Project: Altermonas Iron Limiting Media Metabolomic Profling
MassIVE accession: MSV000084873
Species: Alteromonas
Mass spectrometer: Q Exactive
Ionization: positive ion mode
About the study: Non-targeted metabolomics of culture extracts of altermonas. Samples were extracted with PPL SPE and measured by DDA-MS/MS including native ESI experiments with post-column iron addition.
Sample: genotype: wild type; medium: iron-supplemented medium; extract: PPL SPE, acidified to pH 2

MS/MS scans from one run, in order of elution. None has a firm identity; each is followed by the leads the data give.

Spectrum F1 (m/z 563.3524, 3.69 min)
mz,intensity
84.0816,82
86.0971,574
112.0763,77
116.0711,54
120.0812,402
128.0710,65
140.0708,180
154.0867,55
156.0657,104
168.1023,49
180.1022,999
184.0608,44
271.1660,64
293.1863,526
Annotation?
Low-mass fragments fit 156.0657 C7H10NO3+, 154.0867 C8H12NO2+, 140.0708 C7H10NO2+, 128.0710 C6H10NO2+, 120.0812 C8H10N+, 116.0711 C5H10NO2+, 112.0763 C6H10NO+, 86.0971 C5H12N+, 84.0816 C5H10N+. Formula candidates: C31H51N2O5S+ (score 0.12, explains 97%).

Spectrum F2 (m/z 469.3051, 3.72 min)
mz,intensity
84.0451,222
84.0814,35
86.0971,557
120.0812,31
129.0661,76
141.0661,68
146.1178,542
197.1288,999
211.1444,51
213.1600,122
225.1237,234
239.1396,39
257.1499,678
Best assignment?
Low-mass fragments fit 146.1178 C7H16NO2+, 141.0661 C6H9N2O2+, 129.0661 C5H9N2O2+, 86.0971 C5H12N+, 84.0451 C4H6NO+. Formula candidates: C28H41N2O4+ (score 0.11, explains 98%).

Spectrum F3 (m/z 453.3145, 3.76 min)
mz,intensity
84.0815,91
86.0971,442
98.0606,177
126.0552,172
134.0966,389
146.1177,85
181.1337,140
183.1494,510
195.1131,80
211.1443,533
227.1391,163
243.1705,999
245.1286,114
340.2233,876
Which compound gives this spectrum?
Formula candidates: C25H45N2O3S+ (score 0.69, explains 97%). Top candidate: [M+H]+ of C25H44N2O3S. Assuming C25H45N2O3S+: assigned ions: 245.1286 C14H17N2O2+, 243.1705 C12H23N2O3+, 227.1391 C11H19N2O3+, 211.1443 C11H19N2O2+, 195.1131 C10H15N2O2+, 183.1494 C10H19N2O+, 181.1337 C10H17N2O+, 146.1177 C7H16NO2+, 134.0966 C9H12N+, 126.0552 C6H8NO2+, 98.0606 C5H8NO+, 86.0971 C5H12N+, 84.0815 C5H10N+.

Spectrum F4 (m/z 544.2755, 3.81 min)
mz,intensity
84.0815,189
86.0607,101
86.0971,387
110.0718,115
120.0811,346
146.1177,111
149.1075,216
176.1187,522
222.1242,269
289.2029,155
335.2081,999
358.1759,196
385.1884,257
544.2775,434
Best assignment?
Low-mass fragments fit 149.1075 C9H13N2+, 146.1177 C7H16NO2+, 120.0811 C8H10N+, 86.0971 C5H12N+, 86.0607 C4H8NO+, 84.0815 C5H10N+.

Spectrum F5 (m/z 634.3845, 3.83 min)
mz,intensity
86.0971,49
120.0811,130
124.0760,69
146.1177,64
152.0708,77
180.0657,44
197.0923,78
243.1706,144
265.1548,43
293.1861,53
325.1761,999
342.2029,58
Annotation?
Low-mass fragments fit 152.0708 C8H10NO2+, 146.1177 C7H16NO2+, 124.0760 C7H10NO+, 120.0811 C8H10N+.

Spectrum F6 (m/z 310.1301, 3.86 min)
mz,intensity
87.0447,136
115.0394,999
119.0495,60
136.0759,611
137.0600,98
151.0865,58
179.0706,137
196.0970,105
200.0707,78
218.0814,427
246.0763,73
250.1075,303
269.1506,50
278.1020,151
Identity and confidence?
Tentatively COC(=O)CCC(=O)NC(Cc1ccc(O)cc1)C(=O)OC or a related isomer (C15H19NO6, [M+H]+).
Candidates for C15H19NO6 [M+H]+, with the chance of each: COC(=O)CCC(=O)NC(Cc1ccc(O)cc1)C(=O)OC 0.27 | something else 0.73
Peaks: 278.1020 = C14H16NO5+ (CH4O lost) | 250.1075 = C13H16NO4+ (C2H4O2 lost) | 246.0763 = C13H12NO4+ (C2H8O2 lost) | 218.0814 = C12H12NO3+ (C3H8O3 lost) | 200.0707 = C12H10NO2+ | 196.0970 = C10H14NO3+ | 179.0706 = C10H11O3+ | 137.0600 = C8H9O2+ | 136.0759 = C8H10NO+ | 119.0495 = C8H7O+ | 115.0394 = C5H7O3+ | 87.0447 = C4H7O2+

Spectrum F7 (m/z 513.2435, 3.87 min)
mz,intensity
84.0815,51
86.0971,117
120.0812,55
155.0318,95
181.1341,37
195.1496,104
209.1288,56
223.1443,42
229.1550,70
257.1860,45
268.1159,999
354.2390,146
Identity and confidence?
Low-mass fragments fit 120.0812 C8H10N+, 86.0971 C5H12N+, 84.0815 C5H10N+. Formula candidates: C24H37N2O10+ (score 0.08, explains 91%).

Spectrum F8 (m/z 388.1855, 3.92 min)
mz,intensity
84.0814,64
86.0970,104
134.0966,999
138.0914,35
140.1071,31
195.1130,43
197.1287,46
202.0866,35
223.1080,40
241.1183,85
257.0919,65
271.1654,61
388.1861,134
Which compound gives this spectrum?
Likely formula C20H25N3O5 ([M+H]+, ion C20H26N3O5+).
Peaks: 388.1861 = C20H26N3O5+ (precursor) | 257.0919 = C14H13N2O3+ | 241.1183 = C11H17N2O4+ | 223.1080 = C11H15N2O3+ | 197.1287 = C10H17N2O2+ | 195.1130 = C10H15N2O2+ | 134.0966 = C9H12N+ | 86.0970 = C5H12N+ | 84.0814 = C5H10N+

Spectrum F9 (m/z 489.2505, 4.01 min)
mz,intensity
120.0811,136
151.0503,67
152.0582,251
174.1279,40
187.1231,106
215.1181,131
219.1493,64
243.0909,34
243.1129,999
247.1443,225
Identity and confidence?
Tentative composition C28H33N4O4+. This scan alone may not settle the call.
Candidates, with the chance of each: cyclo(L-Phe-D-Pro), O=C1NC(Cc2ccccc2)C(=O)N2CCCC12 as [2M+H]+ 0.30 | Cyclo(Pro-Phe-Pro-Phe), O=C1NC(Cc2ccccc2)C(=O)N2CCCC2C(=O)NC(Cc2ccccc2)C(=O)N2CCCC12 as [M+H]+ 0.04 | something else 0.66
Peaks: 247.1443 = C14H19N2O2+ | 243.1129 = C14H15N2O2+ | 219.1493 = C13H19N2O+ | 215.1181 = C13H15N2O+ | 187.1231 = C12H15N2+ | 152.0582 = C7H8N2O2+• | 151.0503 = C7H7N2O2+ | 120.0811 = C8H10N+

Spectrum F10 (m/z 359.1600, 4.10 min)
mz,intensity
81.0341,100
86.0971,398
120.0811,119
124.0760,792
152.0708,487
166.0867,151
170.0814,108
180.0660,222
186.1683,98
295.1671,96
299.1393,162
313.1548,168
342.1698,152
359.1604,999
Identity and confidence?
Likely formula C19H22N2O5 ([M+H]+, ion C19H23N2O5+).
Peaks: 359.1604 = C19H23N2O5+ (precursor) | 313.1548 = C18H21N2O3+ (CH2O2 lost) | 299.1393 = C17H19N2O3+ (C2H4O2 lost) | 180.0660 = C9H10NO3+ | 170.0814 = C8H12NO3+ | 166.0867 = C9H12NO2+ | 152.0708 = C8H10NO2+ | 124.0760 = C7H10NO+ | 120.0811 = C8H10N+ | 86.0971 = C5H12N+ | 81.0341 = C5H5O+

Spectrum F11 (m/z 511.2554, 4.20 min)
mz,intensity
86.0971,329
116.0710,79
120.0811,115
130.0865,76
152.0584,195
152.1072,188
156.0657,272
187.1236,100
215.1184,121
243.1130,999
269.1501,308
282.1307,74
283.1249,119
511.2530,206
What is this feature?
Low-mass fragments fit 156.0657 C7H10NO3+, 152.1072 C9H14NO+, 130.0865 C6H12NO2+, 120.0811 C8H10N+, 116.0710 C5H10NO2+, 86.0971 C5H12N+. Formula candidates: C27H35N4O6+ (score 0.08, explains 92%).

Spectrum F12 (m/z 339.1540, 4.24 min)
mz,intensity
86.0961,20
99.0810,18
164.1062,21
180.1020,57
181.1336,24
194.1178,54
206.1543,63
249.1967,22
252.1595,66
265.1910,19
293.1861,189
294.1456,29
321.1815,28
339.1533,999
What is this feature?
Low-mass fragments fit 99.0810 C6H11O+, 86.0961 C5H12N+.

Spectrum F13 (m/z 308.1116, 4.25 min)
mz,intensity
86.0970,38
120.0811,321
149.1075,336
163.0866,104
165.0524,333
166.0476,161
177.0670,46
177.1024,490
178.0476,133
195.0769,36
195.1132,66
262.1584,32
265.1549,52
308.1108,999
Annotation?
Low-mass fragments fit 149.1075 C9H13N2+, 120.0811 C8H10N+, 86.0970 C5H12N+.

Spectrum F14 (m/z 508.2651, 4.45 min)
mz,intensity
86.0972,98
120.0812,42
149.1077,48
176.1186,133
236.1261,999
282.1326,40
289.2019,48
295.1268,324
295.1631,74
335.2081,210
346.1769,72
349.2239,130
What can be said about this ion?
Low-mass fragments fit 86.0972 C5H12N+. Formula candidates: C25H38N3O8+ (score 0.18, explains 94%).

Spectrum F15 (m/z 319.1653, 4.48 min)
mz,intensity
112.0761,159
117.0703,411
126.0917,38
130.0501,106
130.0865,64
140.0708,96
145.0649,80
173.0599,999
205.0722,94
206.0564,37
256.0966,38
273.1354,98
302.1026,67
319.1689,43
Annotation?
Likely formula C17H22N2O4 ([M+H]+, ion C17H23N2O4+).
Peaks: 319.1689 = C17H23N2O4+ (precursor) | 173.0599 = C11H9O2+ | 145.0649 = C10H9O+ | 140.0708 = C7H10NO2+ | 130.0865 = C6H12NO2+ | 130.0501 = C5H8NO3+ | 117.0703 = C9H9+ | 112.0761 = C6H10NO+

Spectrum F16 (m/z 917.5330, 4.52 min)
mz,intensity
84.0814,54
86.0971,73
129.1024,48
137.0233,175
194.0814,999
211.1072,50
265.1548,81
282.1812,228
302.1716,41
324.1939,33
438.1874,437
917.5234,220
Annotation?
Low-mass fragments fit 86.0971 C5H12N+, 84.0814 C5H10N+.

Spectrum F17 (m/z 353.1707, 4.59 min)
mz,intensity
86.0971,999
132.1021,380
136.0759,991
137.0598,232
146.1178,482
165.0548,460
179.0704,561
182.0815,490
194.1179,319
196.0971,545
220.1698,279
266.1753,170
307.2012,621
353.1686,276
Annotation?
Likely formula C17H24N2O6 ([M+H]+, ion C17H25N2O6+).
Peaks: 353.1686 = C17H25N2O6+ (precursor) | 266.1753 = C15H24NO3+ (C2HNO3 lost) | 220.1698 = C14H22NO+ | 196.0971 = C10H14NO3+ | 194.1179 = C11H16NO2+ | 182.0815 = C9H12NO3+ | 179.0704 = C10H11O3+ | 165.0548 = C9H9O3+ | 146.1178 = C7H16NO2+ | 137.0598 = C8H9O2+ | 136.0759 = C8H10NO+ | 132.1021 = C6H14NO2+ | 86.0971 = C5H12N+

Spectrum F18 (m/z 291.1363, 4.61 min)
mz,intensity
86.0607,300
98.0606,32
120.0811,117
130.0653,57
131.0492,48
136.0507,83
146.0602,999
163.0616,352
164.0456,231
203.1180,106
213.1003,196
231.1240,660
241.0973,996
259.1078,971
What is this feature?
Probably not a sample metabolite as such: calcium adduct ion, CaC14H23N2O2+.

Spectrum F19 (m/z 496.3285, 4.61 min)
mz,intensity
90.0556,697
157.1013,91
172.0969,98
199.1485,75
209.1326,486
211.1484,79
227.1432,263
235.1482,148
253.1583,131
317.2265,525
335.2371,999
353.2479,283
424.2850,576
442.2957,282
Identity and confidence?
Likely formula C27H45NO7 ([M+H]+, ion C27H46NO7+).
Candidates for C27H45NO7 [M+H]+, with the chance of each: CC(CCC(=O)NCCC(=O)O)C1CCC2C3C(O)CC4CC(O)CC(O)C4(C)C3CC(O)C12C 0.15 | CC(NC(=O)CCC(C)C1CCC2C3C(O)CC4CC(O)CC(O)C4(C)C3CC(O)C12C)C(=O)O 0.10 | something else 0.75
Peaks: 442.2957 = C27H40NO4+ (3 H2O lost) | 424.2850 = C27H38NO3+ (H8O4 lost) | 353.2479 = C24H33O2+ | 335.2371 = C24H31O+ | 317.2265 = C24H29+ | 253.1583 = C18H21O+ | 235.1482 = C18H19+ | 227.1432 = C16H19O+ | 211.1484 = C16H19+ | 209.1326 = C16H17+ | 199.1485 = C15H19+ | 172.0969 = C8H14NO3+ | 157.1013 = C12H13+ | 90.0556 = C3H8NO2+

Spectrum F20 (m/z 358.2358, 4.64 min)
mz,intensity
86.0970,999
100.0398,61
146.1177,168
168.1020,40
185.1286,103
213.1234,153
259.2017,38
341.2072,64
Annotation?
Tentative composition C17H32N3O5+.
Peaks: 341.2072 = C17H29N2O5+ (NH3 lost) | 213.1234 = C10H17N2O3+ | 185.1286 = C9H17N2O2+ | 168.1020 = C9H14NO2+ | 146.1177 = C7H16NO2+ | 100.0398 = C4H6NO2+ | 86.0970 = C5H12N+

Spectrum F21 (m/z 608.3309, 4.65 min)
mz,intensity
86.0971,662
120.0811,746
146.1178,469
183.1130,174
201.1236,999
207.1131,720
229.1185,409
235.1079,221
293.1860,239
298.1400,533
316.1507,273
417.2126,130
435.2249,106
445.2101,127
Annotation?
Tentative composition C29H46N5O9+.
Peaks: 435.2249 = C21H31N4O6+ | 316.1507 = C13H22N3O6+ | 298.1400 = C13H20N3O5+ | 293.1860 = C16H25N2O3+ | 235.1079 = C12H15N2O3+ | 229.1185 = C10H17N2O4+ | 207.1131 = C11H15N2O2+ | 201.1236 = C9H17N2O3+ | 183.1130 = C9H15N2O2+ | 146.1178 = C7H16NO2+ | 120.0811 = C8H10N+ | 86.0971 = C5H12N+

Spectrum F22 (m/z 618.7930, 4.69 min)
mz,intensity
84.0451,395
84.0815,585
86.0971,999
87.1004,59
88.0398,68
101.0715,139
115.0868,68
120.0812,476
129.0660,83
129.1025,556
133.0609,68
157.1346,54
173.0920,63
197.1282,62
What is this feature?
Low-mass fragments fit 173.0920 C7H13N2O3+, 129.1025 C6H13N2O+, 129.0660 C5H9N2O2+, 120.0812 C8H10N+, 115.0868 C5H11N2O+, 101.0715 C4H9N2O+, 88.0398 C3H6NO2+, 86.0971 C5H12N+, 84.0815 C5H10N+, 84.0451 C4H6NO+.

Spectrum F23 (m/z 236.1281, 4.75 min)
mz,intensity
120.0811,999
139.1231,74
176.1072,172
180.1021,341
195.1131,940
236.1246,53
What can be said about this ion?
Likely formula C13H17NO3 ([M+H]+, ion C13H18NO3+). This scan alone may not settle the call.
Peaks: 180.1021 = C10H14NO2+ (C3H4O lost) | 176.1072 = C11H14NO+ (C2H4O2 lost) | 120.0811 = C8H10N+

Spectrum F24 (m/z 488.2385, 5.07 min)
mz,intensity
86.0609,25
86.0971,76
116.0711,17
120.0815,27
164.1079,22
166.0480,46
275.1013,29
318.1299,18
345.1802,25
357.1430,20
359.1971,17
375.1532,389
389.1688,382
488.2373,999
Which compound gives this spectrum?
Low-mass fragments fit 164.1079 C10H14NO+, 120.0815 C8H10N+, 86.0971 C5H12N+.

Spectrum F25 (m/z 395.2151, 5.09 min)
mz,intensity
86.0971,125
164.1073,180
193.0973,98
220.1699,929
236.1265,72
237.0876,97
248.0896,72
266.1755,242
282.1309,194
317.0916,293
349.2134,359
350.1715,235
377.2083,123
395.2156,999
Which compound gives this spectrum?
Low-mass fragments fit 164.1073 C10H14NO+, 86.0971 C5H12N+.

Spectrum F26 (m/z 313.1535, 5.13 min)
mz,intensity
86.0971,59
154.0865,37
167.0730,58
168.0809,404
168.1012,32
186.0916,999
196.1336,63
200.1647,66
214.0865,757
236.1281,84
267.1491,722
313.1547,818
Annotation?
Mass differences fit CH2O2 to 267.1491. Low-mass fragments fit 86.0971 C5H12N+.

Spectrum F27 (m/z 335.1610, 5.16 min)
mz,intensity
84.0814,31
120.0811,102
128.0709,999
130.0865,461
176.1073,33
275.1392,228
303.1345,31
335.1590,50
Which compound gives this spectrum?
Likely formula C17H22N2O5 ([M+H]+, ion C17H23N2O5+).
Peaks: 335.1590 = C17H23N2O5+ (precursor) | 275.1392 = C15H19N2O3+ (C2H4O2 lost) | 130.0865 = C6H12NO2+ | 128.0709 = C6H10NO2+ | 120.0811 = C8H10N+

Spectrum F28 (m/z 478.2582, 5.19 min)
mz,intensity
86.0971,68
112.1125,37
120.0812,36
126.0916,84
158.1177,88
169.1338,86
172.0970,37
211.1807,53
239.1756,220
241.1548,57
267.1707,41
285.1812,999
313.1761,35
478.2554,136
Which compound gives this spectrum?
Low-mass fragments fit 169.1338 C9H17N2O+, 158.1177 C8H16NO2+, 126.0916 C7H12NO+, 86.0971 C5H12N+.

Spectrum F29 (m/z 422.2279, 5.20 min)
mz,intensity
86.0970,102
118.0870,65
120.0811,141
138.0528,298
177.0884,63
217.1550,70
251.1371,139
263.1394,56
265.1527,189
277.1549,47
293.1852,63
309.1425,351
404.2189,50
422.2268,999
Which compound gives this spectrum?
Mass differences fit C5H7NO3 to 293.1852. Low-mass fragments fit 120.0811 C8H10N+, 118.0870 C5H12NO2+, 86.0970 C5H12N+.
